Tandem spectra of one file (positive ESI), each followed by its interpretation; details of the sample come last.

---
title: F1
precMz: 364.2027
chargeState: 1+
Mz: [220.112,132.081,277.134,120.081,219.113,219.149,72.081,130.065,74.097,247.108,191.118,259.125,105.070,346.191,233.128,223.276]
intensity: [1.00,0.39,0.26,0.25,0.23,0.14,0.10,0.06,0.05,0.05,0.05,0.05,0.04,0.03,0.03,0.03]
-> C22H26N3O2+; most likely C22H25N3O2 as [M+H]+. No structure assigned. Confidence 0.86. Eluted at 3.0 min.
Peaks: 277.134: C18H17N2O+ loss of C4H9NO; 220.112: C16H14N+; 219.149: C13H19N2O+; 219.113: C12H15N2O2+; 191.118: C11H15N2O+; 132.081: C9H10N+; 130.065: C9H8N+; 120.081: C8H10N+; 74.097: C4H12N+; 72.081: C4H10N+

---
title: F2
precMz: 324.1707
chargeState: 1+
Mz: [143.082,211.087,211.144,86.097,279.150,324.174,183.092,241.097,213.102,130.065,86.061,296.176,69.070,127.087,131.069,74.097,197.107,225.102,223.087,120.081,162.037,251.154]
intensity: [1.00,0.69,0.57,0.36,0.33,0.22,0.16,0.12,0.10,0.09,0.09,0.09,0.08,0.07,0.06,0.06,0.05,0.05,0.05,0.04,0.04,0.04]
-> Tentative composition C19H22N3O2+. Confidence 0.69. Eluted at 3.4 min.
Peaks: 324.174: C19H22N3O2+ precursor; 296.176: C18H22N3O+ loss of CO; 279.150: C18H19N2O+ loss of CH3NO; 241.097: C14H13N2O2+ loss of C5H9N; 223.087: C14H11N2O+; 213.102: C13H13N2O+; 211.087: C13H11N2O+; 197.107: C13H13N2+; 183.092: C12H11N2+; 143.082: C6H11N2O2+; 130.065: C9H8N+; 127.087: C6H11N2O+; 120.081: C8H10N+; 86.097: C5H12N+; 86.061: C4H8NO+; 74.097: C4H12N+; 69.070: C5H9+

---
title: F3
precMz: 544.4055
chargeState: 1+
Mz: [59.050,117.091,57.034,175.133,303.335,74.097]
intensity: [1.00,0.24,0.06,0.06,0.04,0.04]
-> C26H58NO10+; most likely C26H54O10 as [M+NH4]+. No structure assigned. Confidence 0.83. Eluted at 3.5 min.
Chance of each structure for C26H54O10 [M+NH4]+: 0.13 CC(O)COC(C)COC(C)COC(C)COC(C)COC(C)COC(C)COC(C)COCCO (in silico); 0.07 CC(CO)OCC(C)OCC(C)OCC(C)OCC(C)OCC(C)OCC(C)OCC(C)OCCO (in silico); 0.80 none of these
Peaks: 175.133: C9H19O3+; 117.091: C6H13O2+; 59.050: C3H7O+; 57.034: C3H5O+

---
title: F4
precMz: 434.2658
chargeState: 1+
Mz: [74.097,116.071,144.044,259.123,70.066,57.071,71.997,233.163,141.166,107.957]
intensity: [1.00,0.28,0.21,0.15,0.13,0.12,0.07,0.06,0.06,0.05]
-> By mass alone: 116.071 C5H10NO2+, 74.097 C4H12N+. Eluted at 3.7 min.

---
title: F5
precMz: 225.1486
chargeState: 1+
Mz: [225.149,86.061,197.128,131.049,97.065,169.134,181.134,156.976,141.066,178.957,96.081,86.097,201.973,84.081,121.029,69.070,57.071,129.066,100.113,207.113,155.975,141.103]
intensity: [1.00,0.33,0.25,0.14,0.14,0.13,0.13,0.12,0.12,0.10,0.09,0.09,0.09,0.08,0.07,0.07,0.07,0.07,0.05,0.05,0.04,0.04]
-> By mass alone: 169.134 C9H17N2O+, 97.065 C6H9O+, 86.097 C5H12N+, 69.070 C5H9+. Eluted at 3.8 min.

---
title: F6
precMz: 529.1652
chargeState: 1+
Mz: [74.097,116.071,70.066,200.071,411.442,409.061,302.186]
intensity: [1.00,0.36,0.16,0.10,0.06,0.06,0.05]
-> By mass alone: 116.071 C5H10NO2+, 70.066 C4H8N+. Eluted at 3.9 min.

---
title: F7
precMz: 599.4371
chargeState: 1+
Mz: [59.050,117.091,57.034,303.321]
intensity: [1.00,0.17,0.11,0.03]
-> [M+H]+ of C30H62O11; probably PPG (10), CC(O)COC(C)COC(C)COC(C)COC(C)COC(C)COC(C)COC(C)COC(C)COC(C)CO or a near isomer. Confidence 0.84. Eluted at 4.1 min.
Chance of each structure for C30H62O11 [M+H]+: 0.45 PPG (10), CC(O)COC(C)COC(C)COC(C)COC(C)COC(C)COC(C)COC(C)COC(C)COC(C)CO; 0.11 CC(O)COC(C)COC(C)COC(C)COC(C)COCC(C)OCC(C)OCC(C)OCC(C)OCC(C)O; 0.44 none of these
Peaks: 117.091: C6H13O2+; 59.050: C3H7O+; 57.034: C3H5O+

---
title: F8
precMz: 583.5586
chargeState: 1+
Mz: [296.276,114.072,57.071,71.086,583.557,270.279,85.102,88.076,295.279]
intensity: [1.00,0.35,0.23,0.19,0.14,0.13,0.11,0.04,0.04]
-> By mass alone: 85.102 C6H13+, 71.086 C5H11+. Eluted at 4.3 min.

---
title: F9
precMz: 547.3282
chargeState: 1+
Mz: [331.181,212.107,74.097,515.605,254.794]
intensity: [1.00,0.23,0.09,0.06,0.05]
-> Ranked ion formulas (unconfirmed): C32H43N4O4+ 0.08. Eluted at 4.5 min.

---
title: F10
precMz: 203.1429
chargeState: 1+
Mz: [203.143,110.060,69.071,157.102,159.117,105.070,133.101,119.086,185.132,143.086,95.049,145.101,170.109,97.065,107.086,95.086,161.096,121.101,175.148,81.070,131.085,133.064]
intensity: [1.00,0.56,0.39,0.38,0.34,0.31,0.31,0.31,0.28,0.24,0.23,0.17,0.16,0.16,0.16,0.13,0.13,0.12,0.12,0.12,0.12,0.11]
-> Ion formula C14H19O+; adduct and structure open. Confidence 1.00. Eluted at 4.9 min.
Peaks: 203.143: C14H19O+ precursor; 185.132: C14H17+ loss of H2O; 175.148: C13H19+ loss of CO; 170.109: C13H14+•; 161.096: C11H13O+ loss of C3H6; 159.117: C12H15+ loss of C2H4O; 157.102: C12H13+ loss of C2H6O; 145.101: C11H13+ loss of C3H6O; 143.086: C11H11+ loss of C3H8O; 133.101: C10H13+ loss of C4H6O; 133.064: C9H9O+ loss of C5H10; 131.085: C10H11+ loss of C4H8O; 121.101: C9H13+ loss of C5H6O; 119.086: C9H11+ loss of C5H8O; 107.086: C8H11+ loss of C6H8O; 105.070: C8H9+ loss of C6H10O; 97.065: C6H9O+; 95.086: C7H11+; 95.049: C6H7O+; 81.070: C6H9+; 69.071: C5H9+

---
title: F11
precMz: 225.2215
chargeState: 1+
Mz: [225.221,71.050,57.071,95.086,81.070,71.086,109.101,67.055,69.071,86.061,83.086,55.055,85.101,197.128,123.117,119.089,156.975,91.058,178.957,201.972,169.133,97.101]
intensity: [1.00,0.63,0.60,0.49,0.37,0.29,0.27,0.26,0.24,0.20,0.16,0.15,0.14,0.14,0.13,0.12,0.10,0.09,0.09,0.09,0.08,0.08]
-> By mass alone: 123.117 C9H15+, 109.101 C8H13+, 97.101 C7H13+, 95.086 C7H11+, 85.101 C6H13+, 83.086 C6H11+, 81.070 C6H9+. Eluted at 5.2 min.

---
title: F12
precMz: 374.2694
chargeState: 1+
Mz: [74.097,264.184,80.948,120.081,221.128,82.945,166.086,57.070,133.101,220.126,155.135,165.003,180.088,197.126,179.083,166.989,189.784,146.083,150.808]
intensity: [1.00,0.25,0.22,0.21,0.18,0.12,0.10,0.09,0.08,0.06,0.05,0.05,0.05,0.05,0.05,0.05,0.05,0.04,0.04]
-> Tentative composition C23H36NO3+. Confidence 0.84. Eluted at 5.3 min.
Peaks: 166.086: C9H12NO2+; 133.101: C10H13+; 120.081: C8H10N+; 74.097: C4H12N+; 57.070: C4H9+

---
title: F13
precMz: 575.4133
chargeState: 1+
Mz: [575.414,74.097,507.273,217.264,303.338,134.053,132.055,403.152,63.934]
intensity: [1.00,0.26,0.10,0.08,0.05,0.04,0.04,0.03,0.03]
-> Ion formula C29H60NaO9+; adduct and structure open. This ion alone may not settle the call. Eluted at 5.5 min.

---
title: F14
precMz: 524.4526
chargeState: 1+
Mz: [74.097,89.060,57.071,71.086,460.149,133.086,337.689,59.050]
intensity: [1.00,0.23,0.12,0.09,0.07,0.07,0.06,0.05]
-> Ion formula C28H62NO7+; adduct and structure open. A better scan would help confirm this. Confidence 0.94. Eluted at 5.7 min.
Peaks: 71.086: C5H11+; 59.050: C3H7O+; 57.071: C4H9+

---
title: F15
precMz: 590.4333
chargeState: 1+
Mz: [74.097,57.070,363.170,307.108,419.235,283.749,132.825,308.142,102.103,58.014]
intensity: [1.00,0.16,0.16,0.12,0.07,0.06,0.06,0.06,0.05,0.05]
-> By mass alone: 102.103 C4H12N3+, 57.070 C4H9+. Eluted at 6.0 min.

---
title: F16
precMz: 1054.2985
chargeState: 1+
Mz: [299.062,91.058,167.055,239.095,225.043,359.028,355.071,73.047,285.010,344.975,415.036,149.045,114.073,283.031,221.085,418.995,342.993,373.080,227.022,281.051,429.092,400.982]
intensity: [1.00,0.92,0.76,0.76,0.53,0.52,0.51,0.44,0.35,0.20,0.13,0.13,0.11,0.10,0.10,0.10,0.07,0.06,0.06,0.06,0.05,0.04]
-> Likely siloxane background ion. Confidence 0.95. Eluted at 6.2 min.

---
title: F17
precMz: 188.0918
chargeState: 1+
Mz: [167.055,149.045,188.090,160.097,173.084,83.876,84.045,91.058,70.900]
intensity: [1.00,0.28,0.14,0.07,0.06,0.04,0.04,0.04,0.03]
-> Likely siloxane background ion. Confidence 0.95. Eluted at 8.0 min.

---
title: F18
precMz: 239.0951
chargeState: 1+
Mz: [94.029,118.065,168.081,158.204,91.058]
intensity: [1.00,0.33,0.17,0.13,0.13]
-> By mass alone: 168.081 C12H10N+, 118.065 C8H8N+, 94.029 C5H4NO+. Eluted at 8.9 min.

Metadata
Organism or sample type: Bacillus subtilis
Treatment: untreated control
Title: ChemProp2-Xenobiotic Metabolism
